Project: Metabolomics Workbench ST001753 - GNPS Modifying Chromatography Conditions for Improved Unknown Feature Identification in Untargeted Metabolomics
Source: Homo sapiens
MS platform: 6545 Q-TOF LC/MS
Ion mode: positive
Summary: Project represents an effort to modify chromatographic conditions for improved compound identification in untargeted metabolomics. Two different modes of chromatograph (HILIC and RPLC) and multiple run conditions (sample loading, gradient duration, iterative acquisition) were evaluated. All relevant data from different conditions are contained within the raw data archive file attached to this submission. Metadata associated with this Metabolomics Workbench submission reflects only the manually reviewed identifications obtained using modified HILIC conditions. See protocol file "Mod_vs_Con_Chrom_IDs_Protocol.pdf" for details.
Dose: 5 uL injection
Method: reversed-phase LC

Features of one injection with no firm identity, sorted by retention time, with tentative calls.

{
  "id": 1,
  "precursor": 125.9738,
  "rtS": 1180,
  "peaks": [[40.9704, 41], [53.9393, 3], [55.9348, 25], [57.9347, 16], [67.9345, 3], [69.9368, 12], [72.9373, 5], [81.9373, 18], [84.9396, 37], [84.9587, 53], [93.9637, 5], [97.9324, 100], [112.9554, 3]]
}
Likely inorganic or metal-containing ion.

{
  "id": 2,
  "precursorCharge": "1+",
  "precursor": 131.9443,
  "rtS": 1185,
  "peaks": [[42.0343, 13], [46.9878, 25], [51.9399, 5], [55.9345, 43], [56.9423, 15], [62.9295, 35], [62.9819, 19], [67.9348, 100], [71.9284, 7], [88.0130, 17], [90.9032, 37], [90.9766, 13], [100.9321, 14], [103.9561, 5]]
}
Likely inorganic or metal-containing ion.

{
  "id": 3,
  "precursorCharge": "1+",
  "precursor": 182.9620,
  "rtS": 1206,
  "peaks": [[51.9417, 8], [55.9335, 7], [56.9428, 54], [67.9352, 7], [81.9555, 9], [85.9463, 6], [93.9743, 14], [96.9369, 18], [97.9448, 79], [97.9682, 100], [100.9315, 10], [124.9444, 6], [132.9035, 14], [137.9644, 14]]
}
Likely inorganic or metal-containing ion.

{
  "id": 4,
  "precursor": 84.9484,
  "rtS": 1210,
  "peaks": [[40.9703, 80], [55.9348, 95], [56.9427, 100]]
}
Likely inorganic or metal-containing ion.

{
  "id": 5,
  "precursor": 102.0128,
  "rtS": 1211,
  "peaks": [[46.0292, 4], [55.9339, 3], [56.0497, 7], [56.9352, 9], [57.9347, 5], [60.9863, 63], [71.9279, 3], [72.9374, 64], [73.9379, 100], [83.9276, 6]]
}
Likely inorganic or metal-containing ion.

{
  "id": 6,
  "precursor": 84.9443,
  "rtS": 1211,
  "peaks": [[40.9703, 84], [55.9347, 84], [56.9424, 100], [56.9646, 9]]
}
Likely inorganic or metal-containing ion.

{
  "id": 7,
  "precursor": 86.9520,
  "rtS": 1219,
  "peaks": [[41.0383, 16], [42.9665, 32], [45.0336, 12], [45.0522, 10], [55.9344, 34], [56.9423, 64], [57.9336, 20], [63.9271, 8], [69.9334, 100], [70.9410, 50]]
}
Losses from the precursor: CH2O to 56.9423.

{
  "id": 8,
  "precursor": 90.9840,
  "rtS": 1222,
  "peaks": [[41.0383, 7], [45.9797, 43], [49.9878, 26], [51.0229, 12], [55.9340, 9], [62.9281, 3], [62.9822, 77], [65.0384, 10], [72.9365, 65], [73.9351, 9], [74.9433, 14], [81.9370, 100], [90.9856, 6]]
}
Likely inorganic or metal-containing ion.

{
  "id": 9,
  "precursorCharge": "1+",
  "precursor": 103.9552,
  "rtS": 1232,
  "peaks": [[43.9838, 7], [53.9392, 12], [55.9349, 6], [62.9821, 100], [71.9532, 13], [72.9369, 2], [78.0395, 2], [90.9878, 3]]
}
Likely inorganic or metal-containing ion.

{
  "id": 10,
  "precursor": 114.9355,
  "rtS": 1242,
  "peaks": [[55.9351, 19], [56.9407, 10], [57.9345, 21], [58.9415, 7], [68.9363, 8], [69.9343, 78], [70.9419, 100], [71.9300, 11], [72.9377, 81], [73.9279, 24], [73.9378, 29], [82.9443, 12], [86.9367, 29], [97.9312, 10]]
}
Likely inorganic or metal-containing ion.

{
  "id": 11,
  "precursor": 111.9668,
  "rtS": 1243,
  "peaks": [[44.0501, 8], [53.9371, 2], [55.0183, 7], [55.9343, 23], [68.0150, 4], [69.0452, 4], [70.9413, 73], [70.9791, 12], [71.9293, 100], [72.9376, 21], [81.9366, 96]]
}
Likely inorganic or metal-containing ion.

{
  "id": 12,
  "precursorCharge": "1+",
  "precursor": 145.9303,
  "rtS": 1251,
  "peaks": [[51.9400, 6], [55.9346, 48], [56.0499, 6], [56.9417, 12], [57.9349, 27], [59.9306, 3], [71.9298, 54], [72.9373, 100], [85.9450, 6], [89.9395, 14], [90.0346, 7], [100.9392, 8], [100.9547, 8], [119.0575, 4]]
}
Likely inorganic or metal-containing ion.

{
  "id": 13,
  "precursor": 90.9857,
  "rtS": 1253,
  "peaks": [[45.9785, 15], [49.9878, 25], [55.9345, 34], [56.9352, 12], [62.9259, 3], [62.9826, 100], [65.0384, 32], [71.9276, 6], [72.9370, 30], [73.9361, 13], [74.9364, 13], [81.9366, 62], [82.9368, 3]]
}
Likely inorganic or metal-containing ion.

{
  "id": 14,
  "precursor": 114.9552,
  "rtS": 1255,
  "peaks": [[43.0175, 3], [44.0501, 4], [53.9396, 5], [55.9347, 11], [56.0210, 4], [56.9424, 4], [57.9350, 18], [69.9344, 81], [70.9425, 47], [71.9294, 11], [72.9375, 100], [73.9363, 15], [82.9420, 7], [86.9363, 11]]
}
Likely inorganic or metal-containing ion.

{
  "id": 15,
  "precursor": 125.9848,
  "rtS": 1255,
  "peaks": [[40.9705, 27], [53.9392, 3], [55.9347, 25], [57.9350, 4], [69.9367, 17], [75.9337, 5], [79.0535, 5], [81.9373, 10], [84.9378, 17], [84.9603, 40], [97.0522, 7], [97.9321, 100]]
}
Likely inorganic or metal-containing ion.
